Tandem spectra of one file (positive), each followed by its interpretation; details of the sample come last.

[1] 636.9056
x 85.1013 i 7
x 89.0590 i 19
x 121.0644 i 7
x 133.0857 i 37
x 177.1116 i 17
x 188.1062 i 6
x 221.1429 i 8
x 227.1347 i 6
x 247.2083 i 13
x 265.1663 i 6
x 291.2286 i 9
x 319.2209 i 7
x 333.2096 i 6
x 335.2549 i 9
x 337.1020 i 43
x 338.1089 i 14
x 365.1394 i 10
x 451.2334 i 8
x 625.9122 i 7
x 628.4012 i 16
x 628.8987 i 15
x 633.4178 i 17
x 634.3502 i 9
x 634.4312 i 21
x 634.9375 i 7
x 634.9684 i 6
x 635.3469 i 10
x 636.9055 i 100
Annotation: Small ions: 89.0590 C4H9O2+, 85.1013 C6H13+. Commonly read as 89.0590 (polyethylene glycol unit), though other structures fit. RT 6.2 min.

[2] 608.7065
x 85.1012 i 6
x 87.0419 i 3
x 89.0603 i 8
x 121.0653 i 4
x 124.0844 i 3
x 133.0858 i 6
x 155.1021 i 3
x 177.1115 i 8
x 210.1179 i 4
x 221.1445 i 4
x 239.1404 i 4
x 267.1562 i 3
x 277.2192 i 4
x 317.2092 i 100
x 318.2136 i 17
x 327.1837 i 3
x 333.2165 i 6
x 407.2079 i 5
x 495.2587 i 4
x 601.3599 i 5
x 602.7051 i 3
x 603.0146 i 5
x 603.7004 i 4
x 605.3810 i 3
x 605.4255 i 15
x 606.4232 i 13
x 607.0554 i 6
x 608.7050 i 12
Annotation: Small ions: 89.0603 C4H9O2+, 85.1012 C6H13+. RT 6.1 min.

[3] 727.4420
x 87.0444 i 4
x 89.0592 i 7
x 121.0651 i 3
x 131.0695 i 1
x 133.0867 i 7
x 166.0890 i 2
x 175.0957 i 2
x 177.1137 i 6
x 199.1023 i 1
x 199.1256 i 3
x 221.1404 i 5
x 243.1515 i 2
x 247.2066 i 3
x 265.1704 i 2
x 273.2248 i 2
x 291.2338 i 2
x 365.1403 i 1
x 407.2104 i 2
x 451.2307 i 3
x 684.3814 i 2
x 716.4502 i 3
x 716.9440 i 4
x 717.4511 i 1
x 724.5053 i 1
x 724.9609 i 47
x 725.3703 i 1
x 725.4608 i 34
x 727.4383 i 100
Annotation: Small ions: 89.0592 C4H9O2+, 87.0444 C4H7O2+. RT 6.1 min.

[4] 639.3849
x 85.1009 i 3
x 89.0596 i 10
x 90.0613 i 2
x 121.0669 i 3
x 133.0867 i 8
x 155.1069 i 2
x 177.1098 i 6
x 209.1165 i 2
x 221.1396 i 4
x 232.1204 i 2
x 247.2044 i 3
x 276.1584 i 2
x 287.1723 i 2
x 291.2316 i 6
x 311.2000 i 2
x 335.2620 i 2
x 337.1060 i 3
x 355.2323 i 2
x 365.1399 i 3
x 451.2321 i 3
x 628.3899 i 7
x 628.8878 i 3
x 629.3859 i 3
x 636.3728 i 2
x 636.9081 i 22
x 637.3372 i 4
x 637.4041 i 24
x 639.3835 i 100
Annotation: Small ions: 89.0596 C4H9O2+, 85.1009 C6H13+. Commonly read as 89.0596 (polyethylene glycol unit), though other structures fit. RT 6.2 min.

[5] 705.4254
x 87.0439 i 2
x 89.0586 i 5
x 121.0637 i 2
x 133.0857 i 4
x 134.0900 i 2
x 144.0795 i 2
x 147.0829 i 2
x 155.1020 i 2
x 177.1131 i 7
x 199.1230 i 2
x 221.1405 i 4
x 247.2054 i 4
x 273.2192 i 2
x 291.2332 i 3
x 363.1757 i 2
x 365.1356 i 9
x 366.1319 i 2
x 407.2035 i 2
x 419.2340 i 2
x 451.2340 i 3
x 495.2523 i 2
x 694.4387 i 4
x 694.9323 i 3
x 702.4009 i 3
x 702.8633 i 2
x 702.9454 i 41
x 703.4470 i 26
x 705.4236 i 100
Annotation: Small ions: 89.0586 C4H9O2+, 87.0439 C4H7O2+. RT 6.1 min.

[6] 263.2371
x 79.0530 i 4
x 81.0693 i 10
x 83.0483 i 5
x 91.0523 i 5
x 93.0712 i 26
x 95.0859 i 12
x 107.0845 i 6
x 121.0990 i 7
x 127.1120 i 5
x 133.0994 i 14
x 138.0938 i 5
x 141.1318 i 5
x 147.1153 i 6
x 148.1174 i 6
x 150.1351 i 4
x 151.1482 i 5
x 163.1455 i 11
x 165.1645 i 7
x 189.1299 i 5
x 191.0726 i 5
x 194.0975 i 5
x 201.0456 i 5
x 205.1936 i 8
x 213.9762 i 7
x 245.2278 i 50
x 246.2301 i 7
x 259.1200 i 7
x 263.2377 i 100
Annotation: Composition C18H31O+; not identified further. RT 6.1 min.

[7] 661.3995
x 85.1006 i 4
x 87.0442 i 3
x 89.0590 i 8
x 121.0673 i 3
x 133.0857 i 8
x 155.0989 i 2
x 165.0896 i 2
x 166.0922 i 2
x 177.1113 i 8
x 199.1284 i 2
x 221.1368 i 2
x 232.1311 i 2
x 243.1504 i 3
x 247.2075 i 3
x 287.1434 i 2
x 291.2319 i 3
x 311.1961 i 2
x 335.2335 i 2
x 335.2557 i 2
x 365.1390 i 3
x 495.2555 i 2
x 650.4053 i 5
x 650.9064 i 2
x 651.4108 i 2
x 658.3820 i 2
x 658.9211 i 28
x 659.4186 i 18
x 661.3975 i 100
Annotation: Best ion formula, uncertain: C30H61O15+. RT 6.2 min.

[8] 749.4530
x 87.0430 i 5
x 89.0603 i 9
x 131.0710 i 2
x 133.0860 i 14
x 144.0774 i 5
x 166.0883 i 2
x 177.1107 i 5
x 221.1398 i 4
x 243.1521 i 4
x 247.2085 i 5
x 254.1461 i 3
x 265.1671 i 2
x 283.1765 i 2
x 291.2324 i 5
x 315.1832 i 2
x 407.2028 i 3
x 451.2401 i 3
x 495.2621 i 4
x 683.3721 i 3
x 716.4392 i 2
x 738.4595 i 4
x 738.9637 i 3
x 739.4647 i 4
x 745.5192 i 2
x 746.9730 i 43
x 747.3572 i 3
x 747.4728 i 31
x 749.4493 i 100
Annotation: Small ions: 89.0603 C4H9O2+, 87.0430 C4H7O2+. Commonly read as 89.0603 (polyethylene glycol unit), though other structures fit. RT 6.1 min.

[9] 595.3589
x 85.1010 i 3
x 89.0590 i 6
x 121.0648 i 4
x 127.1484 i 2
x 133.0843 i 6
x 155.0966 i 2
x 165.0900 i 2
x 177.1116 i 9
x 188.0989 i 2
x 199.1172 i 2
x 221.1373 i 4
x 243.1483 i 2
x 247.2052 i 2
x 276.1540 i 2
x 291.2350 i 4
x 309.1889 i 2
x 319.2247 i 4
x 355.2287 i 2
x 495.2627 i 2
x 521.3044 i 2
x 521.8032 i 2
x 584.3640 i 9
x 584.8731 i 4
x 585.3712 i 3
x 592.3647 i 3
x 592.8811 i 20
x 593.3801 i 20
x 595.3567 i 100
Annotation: Small ions: 127.1484 C9H19+, 89.0590 C4H9O2+, 85.1010 C6H13+. Commonly read as 89.0590 (polyethylene glycol unit), though other structures fit. RT 6.2 min.

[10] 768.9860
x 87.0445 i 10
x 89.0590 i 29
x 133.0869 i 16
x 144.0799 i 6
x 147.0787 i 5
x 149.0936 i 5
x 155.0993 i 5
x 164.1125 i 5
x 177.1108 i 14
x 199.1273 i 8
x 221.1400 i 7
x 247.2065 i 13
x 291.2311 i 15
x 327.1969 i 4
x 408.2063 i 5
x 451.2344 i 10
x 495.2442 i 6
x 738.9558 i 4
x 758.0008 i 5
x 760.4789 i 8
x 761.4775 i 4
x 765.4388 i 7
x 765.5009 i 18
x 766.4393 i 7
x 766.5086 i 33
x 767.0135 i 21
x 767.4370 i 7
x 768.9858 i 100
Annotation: Small ions: 89.0590 C4H9O2+, 87.0445 C4H7O2+. Commonly read as 89.0590 (polyethylene glycol unit), though other structures fit. RT 6.1 min.

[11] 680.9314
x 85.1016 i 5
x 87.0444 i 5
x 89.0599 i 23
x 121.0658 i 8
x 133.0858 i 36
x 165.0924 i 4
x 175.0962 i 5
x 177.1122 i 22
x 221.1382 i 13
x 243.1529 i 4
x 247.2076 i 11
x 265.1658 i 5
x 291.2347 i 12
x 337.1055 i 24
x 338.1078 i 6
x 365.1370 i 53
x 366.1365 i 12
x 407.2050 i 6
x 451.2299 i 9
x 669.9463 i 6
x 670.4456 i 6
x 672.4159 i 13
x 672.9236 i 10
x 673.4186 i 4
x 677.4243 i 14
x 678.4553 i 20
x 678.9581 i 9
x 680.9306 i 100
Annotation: Small ions: 121.0658 C8H9O+, 89.0599 C4H9O2+, 87.0444 C4H7O2+, 85.1016 C6H13+. Commonly read as 89.0599 (polyethylene glycol unit), though other structures fit. RT 6.1 min.

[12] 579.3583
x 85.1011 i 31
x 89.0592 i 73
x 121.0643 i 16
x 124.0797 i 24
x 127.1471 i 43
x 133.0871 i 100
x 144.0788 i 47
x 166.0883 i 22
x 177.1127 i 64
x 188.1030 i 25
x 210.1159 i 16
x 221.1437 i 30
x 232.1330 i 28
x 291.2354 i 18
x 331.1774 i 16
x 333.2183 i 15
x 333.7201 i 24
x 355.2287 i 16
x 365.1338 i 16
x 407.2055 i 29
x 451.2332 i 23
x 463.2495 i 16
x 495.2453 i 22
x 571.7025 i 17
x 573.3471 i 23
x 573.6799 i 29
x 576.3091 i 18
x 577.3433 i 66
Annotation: Small ions: 127.1471 C9H19+, 89.0592 C4H9O2+, 85.1011 C6H13+. Commonly read as 89.0592 (polyethylene glycol unit), though other structures fit. RT 6.1 min.

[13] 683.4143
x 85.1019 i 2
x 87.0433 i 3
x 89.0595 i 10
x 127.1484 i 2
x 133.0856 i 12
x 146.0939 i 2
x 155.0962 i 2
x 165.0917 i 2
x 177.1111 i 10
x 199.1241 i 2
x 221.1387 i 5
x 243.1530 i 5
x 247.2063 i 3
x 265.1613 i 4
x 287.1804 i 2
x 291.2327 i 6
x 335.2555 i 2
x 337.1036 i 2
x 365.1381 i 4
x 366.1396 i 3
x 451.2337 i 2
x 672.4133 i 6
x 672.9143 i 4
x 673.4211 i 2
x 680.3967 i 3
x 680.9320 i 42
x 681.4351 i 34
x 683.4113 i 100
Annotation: Small ions: 89.0595 C4H9O2+, 87.0433 C4H7O2+, 85.1019 C6H13+. Commonly read as 89.0595 (polyethylene glycol unit), though other structures fit. RT 6.1 min.

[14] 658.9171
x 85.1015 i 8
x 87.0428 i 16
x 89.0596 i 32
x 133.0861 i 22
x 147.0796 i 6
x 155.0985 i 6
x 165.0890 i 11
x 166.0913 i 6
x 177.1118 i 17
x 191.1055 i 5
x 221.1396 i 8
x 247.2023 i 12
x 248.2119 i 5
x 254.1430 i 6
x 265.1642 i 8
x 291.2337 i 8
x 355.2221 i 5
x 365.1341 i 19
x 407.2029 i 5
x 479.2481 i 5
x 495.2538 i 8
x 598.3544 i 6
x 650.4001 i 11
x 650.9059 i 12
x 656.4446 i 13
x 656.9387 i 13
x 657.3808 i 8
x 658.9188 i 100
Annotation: Small ions: 89.0596 C4H9O2+, 87.0428 C4H7O2+, 85.1015 C6H13+. Commonly read as 89.0596 (polyethylene glycol unit), though other structures fit. RT 6.2 min.

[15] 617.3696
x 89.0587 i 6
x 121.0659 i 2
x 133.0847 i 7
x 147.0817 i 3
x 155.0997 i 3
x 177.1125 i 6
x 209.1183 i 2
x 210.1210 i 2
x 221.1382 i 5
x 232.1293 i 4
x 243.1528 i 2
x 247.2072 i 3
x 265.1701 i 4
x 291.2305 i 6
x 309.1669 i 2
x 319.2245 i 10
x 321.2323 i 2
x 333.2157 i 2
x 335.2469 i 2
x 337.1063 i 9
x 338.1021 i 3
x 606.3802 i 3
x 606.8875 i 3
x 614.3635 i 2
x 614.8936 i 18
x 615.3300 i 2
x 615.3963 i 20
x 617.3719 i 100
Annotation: Small ions: 121.0659 C8H9O+, 89.0587 C4H9O2+. Commonly read as 89.0587 (polyethylene glycol unit), though other structures fit. RT 6.2 min.

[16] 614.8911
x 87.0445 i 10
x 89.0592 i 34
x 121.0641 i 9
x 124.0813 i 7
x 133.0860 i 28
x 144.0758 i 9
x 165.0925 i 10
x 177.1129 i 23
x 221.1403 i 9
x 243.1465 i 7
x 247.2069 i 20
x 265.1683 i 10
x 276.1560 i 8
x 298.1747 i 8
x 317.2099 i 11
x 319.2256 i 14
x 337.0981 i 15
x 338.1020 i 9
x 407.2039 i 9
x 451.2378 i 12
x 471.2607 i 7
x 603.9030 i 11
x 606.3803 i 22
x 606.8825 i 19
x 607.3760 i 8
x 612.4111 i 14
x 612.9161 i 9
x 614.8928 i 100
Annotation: Small ions: 144.0758 C5H10N3O2+, 89.0592 C4H9O2+, 87.0445 C4H7O2+. Commonly read as 89.0592 (polyethylene glycol unit), though other structures fit. RT 6.2 min.

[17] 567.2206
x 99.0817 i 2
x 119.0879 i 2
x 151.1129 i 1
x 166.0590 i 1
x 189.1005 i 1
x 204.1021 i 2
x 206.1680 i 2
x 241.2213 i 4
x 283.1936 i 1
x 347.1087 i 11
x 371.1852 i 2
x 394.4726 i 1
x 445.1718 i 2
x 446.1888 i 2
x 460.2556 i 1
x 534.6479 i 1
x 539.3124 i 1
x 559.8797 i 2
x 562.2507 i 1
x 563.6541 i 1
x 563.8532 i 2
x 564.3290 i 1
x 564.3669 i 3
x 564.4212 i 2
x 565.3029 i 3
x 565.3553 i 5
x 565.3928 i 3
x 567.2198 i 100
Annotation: Best ion formula, uncertain: C29H36NaO10+. A better scan would help confirm this. RT 6.2 min.

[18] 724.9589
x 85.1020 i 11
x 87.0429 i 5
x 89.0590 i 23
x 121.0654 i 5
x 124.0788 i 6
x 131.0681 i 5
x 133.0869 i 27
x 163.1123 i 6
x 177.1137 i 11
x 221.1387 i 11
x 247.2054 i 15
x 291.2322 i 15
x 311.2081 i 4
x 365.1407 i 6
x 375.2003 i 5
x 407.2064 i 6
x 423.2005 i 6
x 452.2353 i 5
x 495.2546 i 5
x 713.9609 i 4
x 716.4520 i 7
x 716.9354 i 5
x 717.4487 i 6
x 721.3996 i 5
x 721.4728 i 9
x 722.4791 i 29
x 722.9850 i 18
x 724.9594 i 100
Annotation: Small ions: 163.1123 C11H15O+, 121.0654 C8H9O+, 89.0590 C4H9O2+, 87.0429 C4H7O2+, 85.1020 C6H13+. Commonly read as 89.0590 (polyethylene glycol unit), though other structures fit. RT 6.1 min.

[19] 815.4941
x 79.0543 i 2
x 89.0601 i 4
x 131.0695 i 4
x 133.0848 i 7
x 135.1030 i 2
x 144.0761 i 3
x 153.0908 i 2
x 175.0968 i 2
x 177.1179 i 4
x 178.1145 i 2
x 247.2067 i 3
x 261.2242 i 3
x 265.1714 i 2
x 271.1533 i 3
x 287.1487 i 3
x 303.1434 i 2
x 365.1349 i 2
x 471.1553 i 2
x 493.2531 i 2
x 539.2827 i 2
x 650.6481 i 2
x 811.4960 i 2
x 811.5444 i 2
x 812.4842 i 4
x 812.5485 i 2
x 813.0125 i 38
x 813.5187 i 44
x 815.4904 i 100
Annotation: Small ions: 144.0761 C5H10N3O2+, 89.0601 C4H9O2+, 79.0543 C6H7+. RT 6.1 min.

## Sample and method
Source: Homo sapiens
Mass spectrometer: maXis
This injection: material: feces
Title: Danone fermentation study
